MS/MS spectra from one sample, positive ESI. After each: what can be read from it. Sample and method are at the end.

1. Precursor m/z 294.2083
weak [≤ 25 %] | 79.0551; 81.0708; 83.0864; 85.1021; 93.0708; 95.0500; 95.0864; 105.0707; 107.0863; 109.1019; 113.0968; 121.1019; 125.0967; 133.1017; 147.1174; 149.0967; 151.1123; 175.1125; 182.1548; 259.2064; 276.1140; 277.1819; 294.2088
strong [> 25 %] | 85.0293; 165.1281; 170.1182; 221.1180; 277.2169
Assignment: Losses from the precursor: NH3 to 277.1819. Fragments with one fitting formula: 165.1281 C11H17O+, 151.1123 C10H15O+, 149.0967 C10H13O+, 147.1174 C11H15+, 133.1017 C10H13+, 125.0967 C8H13O+, 121.1019 C9H13+, 113.0968 C7H13O+, 109.1019 C8H13+, 107.0863 C8H11+, 105.0707 C8H9+, 95.0864 C7H11+, 95.0500 C6H7O+, 93.0708 C7H9+, 85.1021 C6H13+, 85.0293 C4H5O2+, 83.0864 C6H11+, 81.0708 C6H9+, 79.0551 C6H7+. Retention 371 s.

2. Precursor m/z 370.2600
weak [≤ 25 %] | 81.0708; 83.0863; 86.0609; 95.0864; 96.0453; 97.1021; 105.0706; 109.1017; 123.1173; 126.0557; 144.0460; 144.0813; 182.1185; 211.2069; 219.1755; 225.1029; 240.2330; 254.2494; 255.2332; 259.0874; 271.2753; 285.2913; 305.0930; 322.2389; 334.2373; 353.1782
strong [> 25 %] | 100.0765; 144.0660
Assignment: Ion formula probably C20H36NO5+. Retention 371 s.
Peak assignments: 81.0708 = C6H9+; 83.0863 = C6H11+; 86.0609 = C4H8NO+; 95.0864 = C7H11+; 96.0453 = C5H6NO+; 97.1021 = C7H13+; 100.0765 = C5H10NO+; 105.0706 = C8H9+; 109.1017 = C8H13+; 123.1173 = C9H15+; 126.0557 = C6H8NO2+; 144.0460 = C9H6NO+; 144.0660 = C6H10NO3+; 144.0813 = C10H10N+; 182.1185 = C10H16NO2+; 211.2069 = C14H27O+; 219.1755 = C15H23O+; 240.2330 = C15H30NO+; 254.2494 = C16H32NO+; 255.2332 = C16H31O2+; 322.2389 = C19H32NO3+ loss of CH4O2

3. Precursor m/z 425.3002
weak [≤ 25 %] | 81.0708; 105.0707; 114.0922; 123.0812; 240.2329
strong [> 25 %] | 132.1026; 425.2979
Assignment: Fragments with one fitting formula: 132.1026 C6H14NO2+, 123.0812 C8H11O+, 114.0922 C6H12NO+, 105.0707 C8H9+, 81.0708 C6H9+. Retention 373 s.

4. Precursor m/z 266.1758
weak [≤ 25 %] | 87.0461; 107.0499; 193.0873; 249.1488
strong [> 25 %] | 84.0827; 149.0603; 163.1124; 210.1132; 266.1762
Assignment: C15H24NO3+; most likely C15H23NO3 as [M+H]+. No structure assigned. Retention 373 s.
Peak assignments: 107.0499 = C7H7O+; 149.0603 = C9H9O2+; 163.1124 = C11H15O+; 193.0873 = C11H13O3+ loss of C4H11N; 210.1132 = C11H16NO3+ loss of C4H8; 266.1762 = C15H24NO3+ precursor

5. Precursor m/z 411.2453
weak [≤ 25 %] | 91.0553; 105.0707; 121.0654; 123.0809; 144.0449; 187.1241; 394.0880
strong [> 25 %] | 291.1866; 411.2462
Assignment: C28H31N2O+; most likely C28H30N2O as [M+H]+. No structure assigned. Retention 373 s.
Peak assignments: 91.0553 = C7H7+; 105.0707 = C8H9+; 121.0654 = C8H9O+; 123.0809 = C8H11O+; 144.0449 = C9H6NO+; 187.1241 = C12H15N2+; 291.1866 = C20H23N2+; 411.2462 = C28H31N2O+ precursor

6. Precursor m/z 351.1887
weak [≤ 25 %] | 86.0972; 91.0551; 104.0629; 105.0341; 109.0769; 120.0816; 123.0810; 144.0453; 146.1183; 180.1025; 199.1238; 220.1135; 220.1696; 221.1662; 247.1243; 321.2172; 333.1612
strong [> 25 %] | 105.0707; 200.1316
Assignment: Fragments with one fitting formula: 123.0810 C8H11O+, 120.0816 C8H10N+, 109.0769 C6H9N2+, 105.0707 C8H9+, 91.0551 C7H7+, 86.0972 C5H12N+. Often a marker: 120.0816 (phenylalanine immonium); isomers are possible. Retention 374 s.

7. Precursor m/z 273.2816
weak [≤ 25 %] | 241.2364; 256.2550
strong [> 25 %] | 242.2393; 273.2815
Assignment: Losses from the precursor: NH3 to 256.2550, CH5N to 242.2393. Retention 375 s.

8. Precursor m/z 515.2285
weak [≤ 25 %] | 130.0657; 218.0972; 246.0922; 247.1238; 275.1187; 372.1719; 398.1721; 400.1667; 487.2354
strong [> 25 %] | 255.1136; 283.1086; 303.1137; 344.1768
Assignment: C29H31N4O5+; most likely C29H30N4O5 as [M+H]+. No structure assigned. Likely class: Carboxylic acids and derivatives. Retention 381 s.
Peak assignments: 130.0657 = C9H8N+; 218.0972 = C16H12N+; 246.0922 = C17H12NO+; 247.1238 = C17H15N2+; 255.1136 = C15H15N2O2+; 275.1187 = C18H15N2O+; 283.1086 = C16H15N2O3+; 303.1137 = C19H15N2O2+; 344.1768 = C22H22N3O+; 372.1719 = C23H22N3O2+; 398.1721 = C21H24N3O5+; 400.1667 = C24H22N3O3+; 487.2354 = C28H31N4O4+ loss of CO

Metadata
Listed for the study as a whole: Epicoccum, Bacillus
Instrument: Q Exactive
Preparation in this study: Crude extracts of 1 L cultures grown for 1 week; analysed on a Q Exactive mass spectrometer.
Material: crude extract of culture
Time: 1 week
Data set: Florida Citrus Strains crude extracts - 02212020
